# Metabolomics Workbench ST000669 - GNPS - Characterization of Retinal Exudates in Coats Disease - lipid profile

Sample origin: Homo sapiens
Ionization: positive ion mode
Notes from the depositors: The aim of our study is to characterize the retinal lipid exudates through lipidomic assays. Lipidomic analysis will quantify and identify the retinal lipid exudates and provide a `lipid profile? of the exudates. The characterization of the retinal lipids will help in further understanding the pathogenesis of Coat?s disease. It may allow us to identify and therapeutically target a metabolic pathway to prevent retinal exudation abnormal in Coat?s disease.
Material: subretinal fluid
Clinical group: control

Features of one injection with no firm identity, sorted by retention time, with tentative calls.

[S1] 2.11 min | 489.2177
433.150 999 C19H31O7P2+
377.091 637 C15H23O7P2+
489.213 391 C23H39O7P2+ precursor
321.029 283 C11H15O7P2+
147.020 99 C5H8O3P+
Best ion formula, uncertain: C23H39O7P2+. This ion alone may not settle the call.

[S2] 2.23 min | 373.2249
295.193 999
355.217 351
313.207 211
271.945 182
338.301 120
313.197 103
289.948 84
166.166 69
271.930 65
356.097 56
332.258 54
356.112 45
Neutral losses: H2O to 355.217, C2H4O2 to 313.207. Candidate ion formulas, none certain: C17H33N4O3S+ (51% of fragment height).

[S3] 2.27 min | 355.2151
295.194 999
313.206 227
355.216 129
Neutral losses: C2H2O to 313.206, C2H4O2 to 295.194.

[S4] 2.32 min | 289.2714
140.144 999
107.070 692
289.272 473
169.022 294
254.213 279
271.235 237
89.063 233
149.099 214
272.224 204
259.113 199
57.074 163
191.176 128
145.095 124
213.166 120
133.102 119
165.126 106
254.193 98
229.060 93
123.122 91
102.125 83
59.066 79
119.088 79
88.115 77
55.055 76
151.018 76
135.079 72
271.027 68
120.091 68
By mass alone: 107.070 C4H11O3+, 55.055 C4H7+.

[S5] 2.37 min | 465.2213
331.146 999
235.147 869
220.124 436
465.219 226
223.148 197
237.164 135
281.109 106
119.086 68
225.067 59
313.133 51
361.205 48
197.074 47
By mass alone: 119.086 C9H11+. Candidate ion formulas, none certain: C23H33N2O8+ (83% of fragment height).

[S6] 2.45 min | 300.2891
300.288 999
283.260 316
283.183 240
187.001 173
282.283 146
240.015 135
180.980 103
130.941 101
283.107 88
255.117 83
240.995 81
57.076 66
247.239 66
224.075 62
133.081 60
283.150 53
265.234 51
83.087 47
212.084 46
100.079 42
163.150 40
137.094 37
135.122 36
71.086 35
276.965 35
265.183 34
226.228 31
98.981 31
Composition C18H38NO2+; not identified further.

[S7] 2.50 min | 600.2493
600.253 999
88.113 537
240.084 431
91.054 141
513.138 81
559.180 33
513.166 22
By mass alone: 91.054 C7H7+, 88.113 C5H14N+.

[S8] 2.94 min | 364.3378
151.097 999 C6H15O4+
364.338 453 C20H46NO4+ precursor
347.312 350 C20H43O4+
89.061 244
133.087 53
Tentatively 2-[2-(2-tetradecoxyethoxy)ethoxy]ethanol, CCCCCCCCCCCCCCOCCOCCOCCO or a related isomer (C20H42O4, [M+NH4]+). Class: Organooxygen compounds.
Structure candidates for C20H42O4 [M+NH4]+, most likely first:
- 2-[2-(2-tetradecoxyethoxy)ethoxy]ethanol, CCCCCCCCCCCCCCOCCOCCOCCO (0.58)
- something else (0.42)

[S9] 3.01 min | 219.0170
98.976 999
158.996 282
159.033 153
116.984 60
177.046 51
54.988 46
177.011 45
Reads as metal adduct ion.

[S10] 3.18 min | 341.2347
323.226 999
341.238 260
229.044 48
Probably not a sample metabolite as such: calcium adduct ion, CaC18H37O3+.

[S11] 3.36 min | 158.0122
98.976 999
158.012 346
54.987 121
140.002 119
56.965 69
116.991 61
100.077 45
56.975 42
Reads as inorganic or metal-containing ion.

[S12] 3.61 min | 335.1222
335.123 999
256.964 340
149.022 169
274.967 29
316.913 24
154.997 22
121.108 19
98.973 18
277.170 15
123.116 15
Best ion formula, uncertain: C19H20NaO4+.

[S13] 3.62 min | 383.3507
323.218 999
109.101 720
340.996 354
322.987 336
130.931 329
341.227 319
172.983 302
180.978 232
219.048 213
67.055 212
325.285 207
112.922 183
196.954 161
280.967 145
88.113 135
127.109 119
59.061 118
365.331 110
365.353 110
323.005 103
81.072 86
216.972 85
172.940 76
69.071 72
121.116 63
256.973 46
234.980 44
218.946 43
Composition C24H47O3+; not identified further. A better scan would help confirm this.

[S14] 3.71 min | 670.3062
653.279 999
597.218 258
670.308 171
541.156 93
Neutral losses: NH3 to 653.279. Candidate ion formulas, none certain: C32H48NO14+ (93% of fragment height); C38H44N3O8+ (93% of fragment height).

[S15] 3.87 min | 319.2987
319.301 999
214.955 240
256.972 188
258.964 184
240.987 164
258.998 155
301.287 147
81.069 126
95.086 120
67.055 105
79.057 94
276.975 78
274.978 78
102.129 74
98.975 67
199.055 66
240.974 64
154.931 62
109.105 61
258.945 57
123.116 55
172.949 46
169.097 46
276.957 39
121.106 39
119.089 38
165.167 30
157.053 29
Best ion formula, uncertain: C22H39O+.

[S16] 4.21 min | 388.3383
371.314 999 C22H43O4+
129.055 773 C6H9O3+
259.191 252 C14H27O4+
147.065 233 C6H11O4+
241.179 199
111.044 193 C6H7O2+
101.060 117 C5H9O2+
388.336 77
371.223 42
71.087 41 C5H11+
Likely Di(2-ethylhexyl) adipate, CCCCC(CC)COC(=O)CCCCC(=O)OCC(CC)CCCC (C22H42O4, [M+NH4]+). Class: Fatty Acyls.
Structure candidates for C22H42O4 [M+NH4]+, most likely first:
- Di(2-ethylhexyl) adipate, CCCCC(CC)COC(=O)CCCCC(=O)OCC(CC)CCCC (0.85)
- Dioctyl adipate, CCCCCCCCOC(=O)CCCCC(=O)OCCCCCCCC (0.07)
- something else (0.08)

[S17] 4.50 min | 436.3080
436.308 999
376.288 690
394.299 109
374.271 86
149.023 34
Neutral losses: C2H2O to 394.299, C2H4O2 to 376.288. Candidate ion formulas, none certain: C22H46NO5S+ (79% of fragment height).

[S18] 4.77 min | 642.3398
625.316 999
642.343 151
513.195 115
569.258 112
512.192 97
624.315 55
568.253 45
Neutral losses: NH3 to 625.316. Candidate ion formulas, none certain: C32H52NO12+ (82% of fragment height).

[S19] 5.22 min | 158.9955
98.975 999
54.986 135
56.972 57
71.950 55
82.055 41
Reads as inorganic or metal-containing ion.
